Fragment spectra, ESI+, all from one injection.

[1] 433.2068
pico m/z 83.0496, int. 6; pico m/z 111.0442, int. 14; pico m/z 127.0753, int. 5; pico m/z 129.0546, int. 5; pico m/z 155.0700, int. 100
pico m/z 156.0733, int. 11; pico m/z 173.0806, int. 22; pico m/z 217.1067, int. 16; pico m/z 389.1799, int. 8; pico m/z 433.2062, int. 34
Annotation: Tentatively 1,4,7,14,17,20-hexaoxacyclohexacosane-8,13,21,26-tetrone, O=C1CCCCC(=O)OCCOCCOC(=O)CCCCC(=O)OCCOCCO1 (C20H32O10, [M+H]+). Elutes at 517 s.
Chance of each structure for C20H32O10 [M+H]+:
1,4,7,14,17,20-hexaoxacyclohexacosane-8,13,21,26-tetrone, O=C1CCCCC(=O)OCCOCCOC(=O)CCCCC(=O)OCCOCCO1 (0.67)
none of these (0.33)
Peak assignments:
433.2062 C20H33O10+ precursor
389.1799 C18H29O9+ (C2H4O lost)
217.1067 C10H17O5+
173.0806 C8H13O4+
129.0546 C6H9O3+
127.0753 C7H11O2+
111.0442 C6H7O2+
83.0496 C5H7O+

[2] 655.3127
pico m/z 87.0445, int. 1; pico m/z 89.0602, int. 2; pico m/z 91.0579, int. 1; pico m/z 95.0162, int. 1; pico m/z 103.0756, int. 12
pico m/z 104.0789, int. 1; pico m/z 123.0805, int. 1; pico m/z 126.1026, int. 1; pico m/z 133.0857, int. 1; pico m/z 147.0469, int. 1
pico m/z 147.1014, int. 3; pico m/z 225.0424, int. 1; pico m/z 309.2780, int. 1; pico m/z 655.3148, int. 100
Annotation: Best ion formula, uncertain: C37H43N4O7+. The call may need more than this one scan. Elutes at 519 s.
Peak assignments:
655.3148 C37H43N4O7+ precursor
147.1014 C7H15O3+
126.1026 C6H12N3+
123.0805 C8H11O+
103.0756 C5H11O2+
87.0445 C4H7O2+

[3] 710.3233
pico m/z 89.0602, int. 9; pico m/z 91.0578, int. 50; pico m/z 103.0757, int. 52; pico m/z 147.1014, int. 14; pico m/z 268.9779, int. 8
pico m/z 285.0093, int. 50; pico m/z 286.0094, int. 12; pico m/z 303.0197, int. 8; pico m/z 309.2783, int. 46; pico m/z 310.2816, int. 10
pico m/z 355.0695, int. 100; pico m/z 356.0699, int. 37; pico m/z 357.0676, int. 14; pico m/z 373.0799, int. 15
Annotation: Small ions: 103.0757 C5H11O2+, 89.0602 C4H9O2+. No confident formula. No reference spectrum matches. Elutes at 520 s.

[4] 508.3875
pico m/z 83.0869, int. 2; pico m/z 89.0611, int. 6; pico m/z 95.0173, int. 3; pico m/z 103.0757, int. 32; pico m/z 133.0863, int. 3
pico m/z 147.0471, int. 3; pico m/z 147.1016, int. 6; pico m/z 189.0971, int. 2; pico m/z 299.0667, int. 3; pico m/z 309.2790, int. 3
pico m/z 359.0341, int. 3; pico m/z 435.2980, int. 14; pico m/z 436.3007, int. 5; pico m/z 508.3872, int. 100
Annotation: Small ions: 133.0863 C6H13O3+, 103.0757 C5H11O2+. No confident formula. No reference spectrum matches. Elutes at 521 s.

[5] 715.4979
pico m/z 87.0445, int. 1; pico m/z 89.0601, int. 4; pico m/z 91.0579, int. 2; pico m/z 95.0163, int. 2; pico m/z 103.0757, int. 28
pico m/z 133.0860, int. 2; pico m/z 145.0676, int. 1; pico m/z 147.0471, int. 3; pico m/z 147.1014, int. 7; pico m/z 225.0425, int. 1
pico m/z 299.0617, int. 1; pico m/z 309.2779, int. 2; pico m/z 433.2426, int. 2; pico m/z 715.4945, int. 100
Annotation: Best ion formula, uncertain: C37H72NaO11+. Elutes at 523 s.
Chance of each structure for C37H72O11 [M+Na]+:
CCCCCCCCC=CCCCCCCCC(=O)OCCOCCOCCOCCOCCOCCOCCOCCOCCOC (in silico) (0.15)
none of these (0.85)
Peak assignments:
715.4945 C37H72NaO11+ precursor
309.2779 C18H38NaO2+
299.0617 C9H15O11+
147.1014 C7H15O3+
103.0757 C5H11O2+
87.0445 C4H7O2+

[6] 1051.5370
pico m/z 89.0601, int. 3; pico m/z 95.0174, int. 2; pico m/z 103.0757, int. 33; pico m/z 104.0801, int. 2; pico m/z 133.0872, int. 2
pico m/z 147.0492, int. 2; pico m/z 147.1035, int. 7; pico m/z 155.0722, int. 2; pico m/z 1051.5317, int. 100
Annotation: Small ions: 103.0757 C5H11O2+, 89.0601 C4H9O2+. No confident formula. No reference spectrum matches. Elutes at 523 s.

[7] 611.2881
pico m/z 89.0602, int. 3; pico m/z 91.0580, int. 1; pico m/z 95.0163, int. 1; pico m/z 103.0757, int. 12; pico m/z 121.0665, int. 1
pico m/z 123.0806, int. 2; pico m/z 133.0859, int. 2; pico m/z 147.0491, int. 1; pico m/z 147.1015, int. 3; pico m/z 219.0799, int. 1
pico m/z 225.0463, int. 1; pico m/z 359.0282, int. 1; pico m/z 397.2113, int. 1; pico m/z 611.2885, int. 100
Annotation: Small ions: 103.0757 C5H11O2+, 89.0602 C4H9O2+. No confident formula. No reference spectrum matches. Elutes at 524 s.

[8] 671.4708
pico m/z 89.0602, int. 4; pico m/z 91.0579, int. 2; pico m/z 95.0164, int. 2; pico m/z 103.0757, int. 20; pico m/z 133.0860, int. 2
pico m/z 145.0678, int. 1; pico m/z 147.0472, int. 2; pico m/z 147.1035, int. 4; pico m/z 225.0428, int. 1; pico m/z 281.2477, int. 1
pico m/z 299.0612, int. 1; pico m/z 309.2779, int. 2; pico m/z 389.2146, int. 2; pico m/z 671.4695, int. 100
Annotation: Best ion formula, uncertain: C35H68NaO10+. Elutes at 527 s.
Chance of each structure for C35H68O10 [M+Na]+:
CCCCCCCCC=CCCCCCCCC(=O)OCCOCCOCCOCCOCCOCCOCCOCCOC (in silico) (0.15)
none of these (0.85)
Peak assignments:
671.4695 C35H68NaO10+ precursor
389.2146 C17H34NaO8+
309.2779 C18H38NaO2+
281.2477 C18H33O2+
103.0757 C5H11O2+

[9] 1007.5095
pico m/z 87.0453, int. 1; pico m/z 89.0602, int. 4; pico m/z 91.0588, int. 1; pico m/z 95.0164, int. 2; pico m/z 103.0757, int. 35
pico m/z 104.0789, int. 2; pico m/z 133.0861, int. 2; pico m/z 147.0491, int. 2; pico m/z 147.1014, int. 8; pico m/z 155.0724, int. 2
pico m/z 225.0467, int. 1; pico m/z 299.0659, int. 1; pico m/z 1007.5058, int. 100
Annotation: Small ions: 103.0757 C5H11O2+, 89.0602 C4H9O2+. No confident formula. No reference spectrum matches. Elutes at 527 s.

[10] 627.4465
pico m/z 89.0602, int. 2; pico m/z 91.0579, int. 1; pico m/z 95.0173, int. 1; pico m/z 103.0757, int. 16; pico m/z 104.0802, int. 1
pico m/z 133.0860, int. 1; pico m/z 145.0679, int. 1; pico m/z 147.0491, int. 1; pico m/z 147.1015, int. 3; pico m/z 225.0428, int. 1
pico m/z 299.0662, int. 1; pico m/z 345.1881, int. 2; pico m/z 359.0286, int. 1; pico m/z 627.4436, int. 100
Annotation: Best ion formula, uncertain: C33H64NaO9+. Elutes at 528 s.
Chance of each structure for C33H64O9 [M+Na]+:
CCCCCCCCC=CCCCCCCCC(=O)OCCOCCOCCOCCOCCOCCOCCOC (in silico) (0.15)
none of these (0.85)
Peak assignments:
627.4436 C33H64NaO9+ precursor
345.1881 C15H30NaO7+
147.1015 C7H15O3+
103.0757 C5H11O2+

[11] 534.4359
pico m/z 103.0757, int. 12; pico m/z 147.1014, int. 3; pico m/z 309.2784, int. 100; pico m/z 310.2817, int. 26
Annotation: C29H60NO7+; most likely C29H56O7 as [M+NH4]+. No structure assigned. Much of the strong signal is not assigned to this ion. Elutes at 535 s.

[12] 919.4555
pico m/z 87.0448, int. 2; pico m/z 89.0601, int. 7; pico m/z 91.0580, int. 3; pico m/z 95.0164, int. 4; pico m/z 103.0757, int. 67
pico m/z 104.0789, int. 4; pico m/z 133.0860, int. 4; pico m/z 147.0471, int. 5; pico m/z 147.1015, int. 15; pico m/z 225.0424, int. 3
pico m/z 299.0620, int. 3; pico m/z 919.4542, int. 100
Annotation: Small ions: 103.0757 C5H11O2+, 89.0601 C4H9O2+. No confident formula. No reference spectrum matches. Elutes at 536 s.

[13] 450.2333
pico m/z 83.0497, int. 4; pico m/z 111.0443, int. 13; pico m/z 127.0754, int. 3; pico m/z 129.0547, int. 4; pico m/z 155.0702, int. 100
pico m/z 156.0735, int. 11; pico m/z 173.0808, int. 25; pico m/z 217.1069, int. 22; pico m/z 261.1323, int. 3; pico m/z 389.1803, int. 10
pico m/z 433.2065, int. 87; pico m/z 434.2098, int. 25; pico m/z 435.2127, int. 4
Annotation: Likely 1,4,7,14,17,20-hexaoxacyclohexacosane-8,13,21,26-tetrone, O=C1CCCCC(=O)OCCOCCOC(=O)CCCCC(=O)OCCOCCO1 (C20H32O10, [M+NH4]+). Elutes at 537 s.
Chance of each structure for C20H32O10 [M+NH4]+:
1,4,7,14,17,20-hexaoxacyclohexacosane-8,13,21,26-tetrone, O=C1CCCCC(=O)OCCOCCOC(=O)CCCCC(=O)OCCOCCO1 (0.74)
none of these (0.26)
Peak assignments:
433.2065 C20H33O10+ (NH3 lost)
389.1803 C18H29O9+ (C2H7NO lost)
217.1069 C10H17O5+
173.0808 C8H13O4+
111.0443 C6H7O2+

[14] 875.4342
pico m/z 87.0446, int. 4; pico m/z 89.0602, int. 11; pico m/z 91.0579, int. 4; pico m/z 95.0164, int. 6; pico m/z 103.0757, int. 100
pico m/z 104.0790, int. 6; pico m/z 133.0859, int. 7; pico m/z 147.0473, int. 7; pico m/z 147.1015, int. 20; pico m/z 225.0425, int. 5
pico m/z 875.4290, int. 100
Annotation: Small ions: 103.0757 C5H11O2+, 89.0602 C4H9O2+. No confident formula. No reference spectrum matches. Elutes at 539 s.

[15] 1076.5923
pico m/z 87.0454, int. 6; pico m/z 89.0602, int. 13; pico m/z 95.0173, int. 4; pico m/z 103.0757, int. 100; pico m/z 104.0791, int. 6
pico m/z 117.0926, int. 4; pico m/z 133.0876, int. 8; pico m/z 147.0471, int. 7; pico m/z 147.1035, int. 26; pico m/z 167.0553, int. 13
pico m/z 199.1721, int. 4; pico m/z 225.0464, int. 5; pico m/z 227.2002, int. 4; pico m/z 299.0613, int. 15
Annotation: Small ions: 103.0757 C5H11O2+, 89.0602 C4H9O2+. No confident formula. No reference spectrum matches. Elutes at 540 s.

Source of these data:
Source: Homo sapiens
Instrument: Q Exactive
Preparation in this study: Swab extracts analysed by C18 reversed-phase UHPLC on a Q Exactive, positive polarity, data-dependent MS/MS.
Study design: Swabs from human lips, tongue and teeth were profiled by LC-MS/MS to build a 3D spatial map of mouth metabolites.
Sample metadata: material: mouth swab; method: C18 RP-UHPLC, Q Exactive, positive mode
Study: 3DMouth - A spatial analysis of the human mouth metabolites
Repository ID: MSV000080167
